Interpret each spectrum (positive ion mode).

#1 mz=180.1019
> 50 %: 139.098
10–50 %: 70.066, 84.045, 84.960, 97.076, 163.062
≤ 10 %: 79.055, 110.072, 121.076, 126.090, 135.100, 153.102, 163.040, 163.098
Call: Best ion formula, uncertain: C10H14NO2+. Retention time: 7.0 min.

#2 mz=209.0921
> 50 %: 70.066 [C4H8N+ (loss of C6H5NO3)], 165.102 [C9H13N2O+ (loss of CO2)]
10–50 %: 86.097, 141.102
≤ 10 %: 85.040 [C3H5N2O+ (loss of C7H8O2)], 86.061, 98.061 [C5H8NO+ (loss of C5H5NO2)], 113.035 [C4H5N2O2+ (loss of C6H8O)], 113.108, 137.107 [C8H13N2+ (loss of C2O3)], 152.070 [C8H10NO2+ (loss of C2H3NO)], 169.097, 183.149, 193.097
Call: Best ion formula, uncertain: C10H13N2O3+. Confidence 0.78. Retention time: 7.0 min.

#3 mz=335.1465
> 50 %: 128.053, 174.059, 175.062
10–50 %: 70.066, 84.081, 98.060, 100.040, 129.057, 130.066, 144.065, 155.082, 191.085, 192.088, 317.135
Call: Fragments with one fitting formula: 155.082 C7H11N2O2+, 144.065 C6H10NO3+, 100.040 C4H6NO2+, 98.060 C5H8NO+. Retention time: 7.0 min.

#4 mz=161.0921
> 50 %: 72.082 [C4H10N+ valine immonium]
10–50 %: 115.087 [C5H11N2O+ (loss of CH2O2)], 118.087 [C5H12NO2+ (loss of HNCO)]
≤ 10 %: 98.061, 125.079
Call: Likely N-carbamoyl-valine, CC(C)C(NC(N)=O)C(=O)O (C6H12N2O3, [M+H]+). Class: Carboxylic acids and derivatives. Confidence 0.78. Retention time: 7.0 min.
Candidates for C6H12N2O3 [M+H]+, with the chance of each: N-carbamoyl-valine, CC(C)C(NC(N)=O)C(=O)O (78%); none of these (22%)

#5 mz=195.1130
> 50 %: 127.087 [C6H11N2O+ (loss of C4H4O)], 134.097 [C9H12N+ (loss of CH3NO2)]
10–50 %: 70.066 [C4H8N+ (loss of C6H7NO2)], 82.066 [C5H8N+ (loss of C5H7NO2)], 84.081 [C5H10N+ (loss of C5H5NO2)], 85.040 [C3H5N2O+ (loss of C7H10O)], 99.092 [C5H11N2+ (loss of C5H4O2)], 130.086 [C6H12NO2+ (loss of C4H3N)], 155.081 [C7H11N2O2+ (loss of C3H4)]
≤ 10 %: 72.081 [C4H10N+ (loss of C6H5NO2)], 113.035 [C4H5N2O2+ (loss of C6H10)], 123.055 [C6H7N2O+ (loss of C4H8O)], 151.050 [C7H7N2O2+ (loss of C3H8)], 169.134
Call: Best ion formula, uncertain: C10H15N2O2+. Confidence 0.65. Retention time: 7.0 min.

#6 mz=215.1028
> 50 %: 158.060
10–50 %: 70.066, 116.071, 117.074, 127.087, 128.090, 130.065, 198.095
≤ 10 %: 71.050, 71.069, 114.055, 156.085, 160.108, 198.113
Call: Ion formula C9H15N2O4+; adduct and structure open. This scan alone may not settle the call. Much of the strong signal is not assigned to this ion. Retention time: 7.0 min.

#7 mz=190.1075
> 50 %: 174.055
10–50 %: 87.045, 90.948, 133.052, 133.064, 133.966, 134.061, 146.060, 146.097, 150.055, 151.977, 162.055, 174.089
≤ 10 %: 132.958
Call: Best ion formula, uncertain: C8H16NO4+. Much of the strong signal is not assigned to this ion. Retention time: 7.0 min.

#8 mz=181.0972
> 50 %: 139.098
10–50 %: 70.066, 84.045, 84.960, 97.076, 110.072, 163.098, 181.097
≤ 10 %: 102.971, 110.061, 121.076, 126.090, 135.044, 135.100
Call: Best ion formula, uncertain: C9H13N2O2+. May be an in-source fragment. Retention time: 7.1 min.

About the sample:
Organism or sample type: Streptomyces clavuligerus
Strain: ATCC 27064
Genotype: wild type
Title: Streptomyces clavuligerus Lab
Repository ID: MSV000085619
